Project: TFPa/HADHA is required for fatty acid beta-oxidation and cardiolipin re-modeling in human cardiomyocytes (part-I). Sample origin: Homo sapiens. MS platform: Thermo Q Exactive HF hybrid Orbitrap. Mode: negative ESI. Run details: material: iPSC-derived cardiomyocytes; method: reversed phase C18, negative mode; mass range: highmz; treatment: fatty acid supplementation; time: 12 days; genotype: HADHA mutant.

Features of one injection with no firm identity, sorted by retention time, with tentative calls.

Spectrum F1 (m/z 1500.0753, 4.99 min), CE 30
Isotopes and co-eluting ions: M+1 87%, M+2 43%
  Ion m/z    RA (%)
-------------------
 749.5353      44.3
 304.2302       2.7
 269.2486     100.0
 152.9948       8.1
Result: The ion is C80H157O20P2-. Likely class: Glycerophospholipids. This ion alone may not settle the call.
Peaks:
269.2486: C17H33O2-

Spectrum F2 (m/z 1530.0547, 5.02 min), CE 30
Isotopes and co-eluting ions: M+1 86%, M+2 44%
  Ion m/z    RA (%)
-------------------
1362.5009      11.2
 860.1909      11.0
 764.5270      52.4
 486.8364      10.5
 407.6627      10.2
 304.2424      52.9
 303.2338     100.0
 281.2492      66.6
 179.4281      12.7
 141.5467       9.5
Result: [2M-H]- of PE 38:5, C43H76NO8P. This ion alone may not settle the call.
Peaks:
281.2492: C18H33O2-
303.2338: C20H31O2-

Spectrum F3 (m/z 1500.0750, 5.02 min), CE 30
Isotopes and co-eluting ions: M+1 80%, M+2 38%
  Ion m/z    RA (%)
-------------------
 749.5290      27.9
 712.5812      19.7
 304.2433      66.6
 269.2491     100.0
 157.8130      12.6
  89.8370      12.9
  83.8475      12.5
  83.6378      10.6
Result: The ion is C80H157O20P2-. This ion alone may not settle the call.

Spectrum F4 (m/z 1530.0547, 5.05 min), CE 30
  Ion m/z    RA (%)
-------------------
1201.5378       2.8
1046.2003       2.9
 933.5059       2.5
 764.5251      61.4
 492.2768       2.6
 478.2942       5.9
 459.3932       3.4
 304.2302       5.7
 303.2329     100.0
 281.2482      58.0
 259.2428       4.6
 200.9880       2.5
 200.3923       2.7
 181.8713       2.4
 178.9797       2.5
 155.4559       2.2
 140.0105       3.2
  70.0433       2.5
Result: The ion is C86H151N2O16P2-. Likely class: Glycerophospholipids. This ion alone may not settle the call.
Peaks:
259.2428: C19H31-
281.2482: C18H33O2-
303.2329: C20H31O2-

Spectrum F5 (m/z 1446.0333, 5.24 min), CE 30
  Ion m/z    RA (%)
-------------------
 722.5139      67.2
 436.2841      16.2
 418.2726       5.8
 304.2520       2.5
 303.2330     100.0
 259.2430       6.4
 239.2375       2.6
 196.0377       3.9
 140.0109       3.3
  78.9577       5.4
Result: Ion formula probably C82H147N2O14P2-. This ion alone may not settle the call.
Peaks:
259.2430: C19H31-
303.2330: C20H31O2-
418.2726: C21H41NO5P-

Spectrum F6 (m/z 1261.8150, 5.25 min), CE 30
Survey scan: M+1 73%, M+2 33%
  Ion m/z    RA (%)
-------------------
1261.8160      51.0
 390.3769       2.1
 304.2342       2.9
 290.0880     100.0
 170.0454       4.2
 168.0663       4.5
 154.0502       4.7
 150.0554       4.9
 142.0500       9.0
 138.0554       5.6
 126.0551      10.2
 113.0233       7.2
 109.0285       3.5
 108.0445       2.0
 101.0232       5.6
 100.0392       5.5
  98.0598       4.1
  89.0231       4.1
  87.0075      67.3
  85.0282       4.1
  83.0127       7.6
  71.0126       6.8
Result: C65H117N2O21-; most likely C65H118N2O21 as [M-H]-. No structure assigned. Likely class: Sphingolipids.
Peaks:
126.0551: C6H8NO2-
138.0554: C7H8NO2-
142.0500: C6H8NO3-
150.0554: C8H8NO2-
154.0502: C7H8NO3-
168.0663: C8H10NO3-
170.0454: C7H8NO4-
290.0880: C11H16NO8-
1261.8160: precursor
Possible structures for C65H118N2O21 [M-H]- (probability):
GM3 d18:1/24:1, CCCCCCCCC=CCCCCCCCCCCCCCC(=O)NC(COC1OC(CO)C(OC2OC(CO)C(O)C(OC3(C(=O)O)CC(O)C(NC(C)=O)C(C(O)C(O)CO)O3)C2O)C(O)C1O)C(O)C=CCCCCCCCCCCCCC (0.18)
GM3 d20:1/22:1, CCCCCCCCC=CCCCCCCCCCCCC(=O)NC(COC1OC(CO)C(OC2OC(CO)C(O)C(OC3(C(=O)O)CC(O)C(NC(C)=O)C(C(O)C(O)CO)O3)C2O)C(O)C1O)C(O)C=CCCCCCCCCCCCCCCC (0.12)
CCCCCCC=CCCCCCCCCCC(=O)NC(COC1OC(CO)C(OC2OC(CO)C(O)C(OC3(C(=O)O)CC(O)C(NC(C)=O)C(C(O)C(O)CO)O3)C2O)C(O)C1O)C(O)C=CCCCCCCCCCCCCCCCCCCC (0.04)
not listed (0.66)

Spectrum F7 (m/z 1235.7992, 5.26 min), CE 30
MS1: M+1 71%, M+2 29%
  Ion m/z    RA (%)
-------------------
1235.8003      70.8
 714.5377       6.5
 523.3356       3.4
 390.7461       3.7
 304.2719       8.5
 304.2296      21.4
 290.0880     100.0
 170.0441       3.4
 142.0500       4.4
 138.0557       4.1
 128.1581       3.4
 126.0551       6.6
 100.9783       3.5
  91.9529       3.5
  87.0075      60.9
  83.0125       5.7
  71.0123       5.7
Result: Ion formula probably C63H115N2O21-. Likely class: Sphingolipids.
Peaks:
126.0551: C6H8NO2-
138.0557: C7H8NO2-
142.0500: C6H8NO3-
290.0880: C11H16NO8-
1235.8003: precursor

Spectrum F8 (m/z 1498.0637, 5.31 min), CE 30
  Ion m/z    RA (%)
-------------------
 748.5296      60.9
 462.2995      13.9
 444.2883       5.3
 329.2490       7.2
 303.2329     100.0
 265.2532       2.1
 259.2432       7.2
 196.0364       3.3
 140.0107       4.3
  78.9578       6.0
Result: Ion formula probably C86H151N2O14P2-. Likely class: Glycerophospholipids. This ion alone may not settle the call.
Peaks:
259.2432: C19H31-
303.2329: C20H31O2-
444.2883: C23H43NO5P-

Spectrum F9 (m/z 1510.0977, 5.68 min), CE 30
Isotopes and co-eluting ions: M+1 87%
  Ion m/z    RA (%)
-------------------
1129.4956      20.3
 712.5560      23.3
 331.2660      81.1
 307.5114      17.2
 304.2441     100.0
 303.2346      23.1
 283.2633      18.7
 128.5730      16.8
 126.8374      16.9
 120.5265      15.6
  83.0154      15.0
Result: Tentatively the lipid CL 72:0 (C81H158O17P2, [M+HCOO]-).

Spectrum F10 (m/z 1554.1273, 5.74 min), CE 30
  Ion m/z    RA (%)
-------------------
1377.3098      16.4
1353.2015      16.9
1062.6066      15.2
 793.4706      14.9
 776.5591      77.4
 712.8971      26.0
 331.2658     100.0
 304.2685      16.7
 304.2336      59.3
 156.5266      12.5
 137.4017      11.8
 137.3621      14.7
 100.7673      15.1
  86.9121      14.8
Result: Ion formula probably C90H159N2O14P2-. This ion alone may not settle the call. Much of the strong signal is not assigned to this ion.

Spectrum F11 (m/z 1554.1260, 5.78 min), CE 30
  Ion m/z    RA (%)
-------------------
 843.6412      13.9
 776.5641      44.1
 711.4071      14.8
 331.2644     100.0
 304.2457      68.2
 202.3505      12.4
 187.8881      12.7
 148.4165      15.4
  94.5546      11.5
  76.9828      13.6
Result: Likely the lipid PE O-40:6 (C45H80NO7P, [2M-H]-). This ion alone may not settle the call.
Peaks:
331.2644: C22H35O2-

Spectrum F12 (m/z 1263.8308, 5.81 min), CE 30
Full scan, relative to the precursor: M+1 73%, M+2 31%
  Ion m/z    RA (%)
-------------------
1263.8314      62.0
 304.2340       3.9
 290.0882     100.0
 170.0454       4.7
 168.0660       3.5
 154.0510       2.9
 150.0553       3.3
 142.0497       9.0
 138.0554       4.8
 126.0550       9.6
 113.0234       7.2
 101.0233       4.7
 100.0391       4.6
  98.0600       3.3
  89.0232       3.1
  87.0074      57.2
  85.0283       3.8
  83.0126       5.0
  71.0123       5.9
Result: C65H119N2O21-; most likely C65H120N2O21 as [M-H]-. No structure assigned. Likely class: Sphingolipids.
Peaks:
126.0550: C6H8NO2-
138.0554: C7H8NO2-
170.0454: C7H8NO4-
290.0882: C11H16NO8-
1263.8314: precursor
Possible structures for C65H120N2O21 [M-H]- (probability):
GM3 d18:1/24:0, CCCCCCCCCCCCCC=CC(O)C(COC1OC(CO)C(OC2OC(CO)C(O)C(OC3(C(=O)O)CC(O)C(NC(C)=O)C(C(O)C(O)CO)O3)C2O)C(O)C1O)NC(=O)CCCCCCCCCCCCCCCCCCCCCCC (0.28)
GM3 d20:1/22:0, CCCCCCCCCCCCCCCC=CC(O)C(COC1OC(CO)C(OC2OC(CO)C(O)C(OC3(C(=O)O)CC(O)C(NC(C)=O)C(C(O)C(O)CO)O3)C2O)C(O)C1O)NC(=O)CCCCCCCCCCCCCCCCCCCCC (0.10)
not listed (0.62)

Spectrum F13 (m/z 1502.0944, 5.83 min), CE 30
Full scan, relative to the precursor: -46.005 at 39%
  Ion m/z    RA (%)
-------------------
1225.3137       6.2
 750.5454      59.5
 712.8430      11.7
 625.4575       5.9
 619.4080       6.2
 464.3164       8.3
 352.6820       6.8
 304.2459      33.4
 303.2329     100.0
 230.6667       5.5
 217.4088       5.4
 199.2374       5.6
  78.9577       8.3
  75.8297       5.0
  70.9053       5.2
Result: The ion is C86H155N2O14P2-. Likely class: Glycerophospholipids. This ion alone may not settle the call.
Peaks:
303.2329: C20H31O2-

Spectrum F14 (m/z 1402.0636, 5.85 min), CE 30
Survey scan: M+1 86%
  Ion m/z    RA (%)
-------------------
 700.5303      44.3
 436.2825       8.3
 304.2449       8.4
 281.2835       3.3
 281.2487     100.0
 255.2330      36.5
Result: Likely the lipid PE O-34:2 (C39H76NO7P, [2M-H]-). This ion alone may not settle the call.
Peaks:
255.2330: C16H31O2-
281.2487: C18H33O2-
436.2825: C21H43NO6P-

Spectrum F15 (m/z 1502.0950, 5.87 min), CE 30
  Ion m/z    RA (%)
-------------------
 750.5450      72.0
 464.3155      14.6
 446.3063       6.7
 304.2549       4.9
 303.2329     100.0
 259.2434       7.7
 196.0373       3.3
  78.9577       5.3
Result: The ion is C86H155N2O14P2-. Likely class: Glycerophospholipids. This ion alone may not settle the call.
Peaks:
259.2434: C19H31-
303.2329: C20H31O2-
446.3063: C30H40NO2-

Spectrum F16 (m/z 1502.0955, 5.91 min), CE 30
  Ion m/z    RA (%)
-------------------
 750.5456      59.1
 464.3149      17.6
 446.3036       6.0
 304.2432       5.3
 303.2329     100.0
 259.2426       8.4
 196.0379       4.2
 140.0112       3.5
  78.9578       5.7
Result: The ion is C86H155N2O14P2-. Likely class: Glycerophospholipids. This ion alone may not settle the call.
Peaks:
196.0379: C5H11NO5P-
259.2426: C19H31-
303.2329: C20H31O2-
446.3036: C23H45NO5P-

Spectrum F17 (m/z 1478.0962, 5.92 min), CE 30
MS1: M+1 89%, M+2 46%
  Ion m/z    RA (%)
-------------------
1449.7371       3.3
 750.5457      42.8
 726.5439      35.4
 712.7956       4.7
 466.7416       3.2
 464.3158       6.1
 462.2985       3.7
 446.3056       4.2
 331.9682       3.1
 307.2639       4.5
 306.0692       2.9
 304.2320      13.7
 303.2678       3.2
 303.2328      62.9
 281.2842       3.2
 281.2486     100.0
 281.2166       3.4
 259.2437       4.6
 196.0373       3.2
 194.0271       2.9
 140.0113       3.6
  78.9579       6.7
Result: Ion formula probably C84H155N2O14P2-. Likely class: Glycerophospholipids. This ion alone may not settle the call.
Peaks:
259.2437: C19H31-
281.2486: C18H33O2-
303.2328: C20H31O2-
307.2639: C20H35O2-

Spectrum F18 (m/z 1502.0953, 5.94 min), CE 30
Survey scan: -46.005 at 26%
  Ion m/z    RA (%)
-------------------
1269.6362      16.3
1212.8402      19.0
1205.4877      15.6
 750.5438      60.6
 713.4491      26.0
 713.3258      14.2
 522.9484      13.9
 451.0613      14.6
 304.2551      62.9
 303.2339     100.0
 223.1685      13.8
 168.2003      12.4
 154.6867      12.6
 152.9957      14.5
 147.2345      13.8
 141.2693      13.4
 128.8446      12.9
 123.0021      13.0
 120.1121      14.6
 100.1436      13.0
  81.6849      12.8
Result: The ion is C86H155N2O14P2-. This ion alone may not settle the call. Much of the strong signal is not assigned to this ion.

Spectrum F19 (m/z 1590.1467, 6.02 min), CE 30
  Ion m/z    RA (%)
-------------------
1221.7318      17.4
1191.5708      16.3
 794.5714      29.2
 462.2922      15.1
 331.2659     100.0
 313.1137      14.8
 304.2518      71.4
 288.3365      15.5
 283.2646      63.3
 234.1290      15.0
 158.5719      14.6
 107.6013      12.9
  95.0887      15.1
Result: The ion is C90H163N2O16P2-. Likely class: Glycerophospholipids. This ion alone may not settle the call.
Peaks:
234.1290: C17H16N-
283.2646: C18H35O2-
304.2518: C19H32N2O-•
1221.7318: C66H111O16P2-

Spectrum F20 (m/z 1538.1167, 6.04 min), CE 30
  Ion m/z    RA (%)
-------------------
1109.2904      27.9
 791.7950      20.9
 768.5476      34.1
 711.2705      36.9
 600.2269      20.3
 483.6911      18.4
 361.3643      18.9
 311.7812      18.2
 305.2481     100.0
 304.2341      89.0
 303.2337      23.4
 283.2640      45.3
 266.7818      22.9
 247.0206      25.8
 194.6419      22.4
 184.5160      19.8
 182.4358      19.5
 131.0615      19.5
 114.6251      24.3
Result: Ion formula probably C86H159N2O16P2-. This ion alone may not settle the call. Much of the strong signal is not assigned to this ion.

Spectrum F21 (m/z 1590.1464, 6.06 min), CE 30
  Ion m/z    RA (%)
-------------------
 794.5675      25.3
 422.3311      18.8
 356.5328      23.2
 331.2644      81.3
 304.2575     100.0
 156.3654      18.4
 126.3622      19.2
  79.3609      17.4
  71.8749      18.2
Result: The ion is C90H163N2O16P2-. This ion alone may not settle the call. Much of the strong signal is not assigned to this ion.

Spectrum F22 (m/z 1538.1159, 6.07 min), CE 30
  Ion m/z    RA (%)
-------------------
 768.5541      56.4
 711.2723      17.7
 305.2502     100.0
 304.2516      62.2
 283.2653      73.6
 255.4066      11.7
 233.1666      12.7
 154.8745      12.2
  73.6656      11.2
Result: The ion is C86H159N2O16P2-. Likely class: Glycerophospholipids. This ion alone may not settle the call.
Peaks:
283.2653: C18H35O2-
304.2516: C19H32N2O-•
